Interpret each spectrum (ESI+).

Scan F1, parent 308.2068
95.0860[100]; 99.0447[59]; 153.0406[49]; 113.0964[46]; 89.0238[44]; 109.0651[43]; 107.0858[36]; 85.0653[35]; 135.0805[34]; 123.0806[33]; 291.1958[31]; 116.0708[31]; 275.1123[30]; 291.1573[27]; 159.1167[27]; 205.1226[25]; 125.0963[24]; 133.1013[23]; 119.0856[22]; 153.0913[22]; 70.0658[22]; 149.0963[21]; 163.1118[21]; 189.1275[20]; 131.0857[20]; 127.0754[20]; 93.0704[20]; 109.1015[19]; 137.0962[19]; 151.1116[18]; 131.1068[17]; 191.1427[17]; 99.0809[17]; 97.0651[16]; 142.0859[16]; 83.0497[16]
Best ion formula, uncertain: C14H30NO6+. (p = 0.81). Eluted at 2.9 min.
Fragment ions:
- 83.0497 C5H7O+
- 85.0653 C5H9O+
- 89.0238 C3H5O3+
- 93.0704 C7H9+
- 95.0860 C7H11+
- 97.0651 C6H9O+
- 99.0447 C5H7O2+
- 99.0809 C6H11O+
- 107.0858 C8H11+
- 109.0651 C7H9O+ (loss of C7H21NO5)
- 109.1015 C8H13+ (loss of C6H17NO6)
- 113.0964 C7H13O+ (loss of C7H17NO5)
- 119.0856 C9H11+ (loss of C5H19NO6)
- 123.0806 C8H11O+ (loss of C6H19NO5)
- 125.0963 C8H13O+ (loss of C6H17NO5)
- 127.0754 C7H11O2+ (loss of C7H19NO4)
- 131.0857 C10H11+ (loss of C4H19NO6)
- 131.1068 C7H15O2+ (loss of C7H15NO4)
- 133.1013 C10H13+ (loss of C4H17NO6)
- 135.0805 C9H11O+ (loss of C5H19NO5)
- 137.0962 C9H13O+ (loss of C5H17NO5)
- 149.0963 C10H13O+ (loss of C4H17NO5)
- 151.1116 C10H15O+ (loss of C4H15NO5)
- 153.0406 C4H9O6+ (loss of C10H21N)
- 153.0913 C9H13O2+ (loss of C5H17NO4)
- 159.1167 C12H15+ (loss of C2H15NO6)
- 163.1118 C11H15O+ (loss of C3H15NO5)
- 189.1275 C13H17O+ (loss of CH13NO5)
- 191.1427 C13H19O+ (loss of CH11NO5)
- 205.1226 C13H17O2+ (loss of CH13NO4)

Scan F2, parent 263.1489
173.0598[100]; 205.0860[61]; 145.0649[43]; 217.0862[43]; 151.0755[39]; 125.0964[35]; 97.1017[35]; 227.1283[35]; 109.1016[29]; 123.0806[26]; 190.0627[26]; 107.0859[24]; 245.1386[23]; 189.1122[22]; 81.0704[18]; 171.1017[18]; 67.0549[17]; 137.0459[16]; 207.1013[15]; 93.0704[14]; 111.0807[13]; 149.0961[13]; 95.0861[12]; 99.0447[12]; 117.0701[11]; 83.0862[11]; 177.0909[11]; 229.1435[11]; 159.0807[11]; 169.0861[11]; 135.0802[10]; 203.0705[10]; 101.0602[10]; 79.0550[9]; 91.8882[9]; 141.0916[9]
Likely formula C12H22O6 ([M+H]+, ion C12H23O6+). (p = 0.75). Eluted at 3.0 min.
Fragment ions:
- 67.0549 C5H7+ (loss of C7H16O6)
- 79.0550 C6H7+ (loss of C6H16O6)
- 81.0704 C6H9+ (loss of C6H14O6)
- 83.0862 C6H11+ (loss of C6H12O6)
- 93.0704 C7H9+ (loss of C5H14O6)
- 95.0861 C7H11+ (loss of C5H12O6)
- 97.1017 C7H13+ (loss of C5H10O6)
- 99.0447 C5H7O2+ (loss of C7H16O4)
- 101.0602 C5H9O2+ (loss of C7H14O4)
- 107.0859 C8H11+ (loss of C4H12O6)
- 109.1016 C8H13+ (loss of C4H10O6)
- 111.0807 C7H11O+ (loss of C5H12O5)
- 117.0701 C9H9+ (loss of C3H14O6)
- 123.0806 C8H11O+ (loss of C4H12O5)
- 125.0964 C8H13O+ (loss of C4H10O5)
- 135.0802 C9H11O+ (loss of C3H12O5)
- 141.0916 C8H13O2+ (loss of C4H10O4)
- 145.0649 C10H9O+ (loss of C2H14O5)
- 149.0961 C10H13O+ (loss of C2H10O5)
- 151.0755 C9H11O2+ (loss of C3H12O4)
- 159.0807 C11H11O+ (loss of CH12O5)
- 169.0861 C9H13O3+ (loss of C3H10O3)
- 171.1017 C9H15O3+ (loss of C3H8O3)
- 177.0909 C11H13O2+ (loss of CH10O4)
- 189.1122 C9H17O4+ (loss of C3H6O2)
- 227.1283 C12H19O4+ (loss of 2 H2O)
- 245.1386 C12H21O5+ (loss of H2O)

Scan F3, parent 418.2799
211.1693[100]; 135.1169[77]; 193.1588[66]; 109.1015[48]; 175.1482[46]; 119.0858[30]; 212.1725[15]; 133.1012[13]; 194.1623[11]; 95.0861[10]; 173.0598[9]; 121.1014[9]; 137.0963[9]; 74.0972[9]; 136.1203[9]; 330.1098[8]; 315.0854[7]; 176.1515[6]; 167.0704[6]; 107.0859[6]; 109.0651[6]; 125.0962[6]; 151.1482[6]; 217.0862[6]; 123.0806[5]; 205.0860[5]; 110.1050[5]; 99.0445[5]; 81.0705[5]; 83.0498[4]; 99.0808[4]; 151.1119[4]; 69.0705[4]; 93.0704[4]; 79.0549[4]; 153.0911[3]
Likely formula C21H36O7 ([M+NH4]+, ion C21H40NO7+). (p = 0.89). Eluted at 3.0 min.
Fragment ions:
- 81.0705 C6H9+
- 83.0498 C5H7O+
- 95.0861 C7H11+
- 99.0445 C5H7O2+
- 99.0808 C6H11O+
- 107.0859 C8H11+
- 109.0651 C7H9O+
- 109.1015 C8H13+
- 119.0858 C9H11+
- 121.1014 C9H13+
- 123.0806 C8H11O+
- 125.0962 C8H13O+
- 133.1012 C10H13+
- 135.1169 C10H15+
- 137.0963 C9H13O+
- 151.1119 C10H15O+
- 151.1482 C11H19+
- 167.0704 C9H11O3+
- 173.0598 C11H9O2+
- 175.1482 C13H19+
- 193.1588 C13H21O+
- 205.0860 C12H13O3+
- 211.1693 C13H23O2+
- 217.0862 C13H13O3+

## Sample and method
Sample origin: Homo sapiens
MS platform: Q Exactive
Study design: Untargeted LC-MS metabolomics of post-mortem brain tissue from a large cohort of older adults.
Sample metadata: material: brain tissue
Data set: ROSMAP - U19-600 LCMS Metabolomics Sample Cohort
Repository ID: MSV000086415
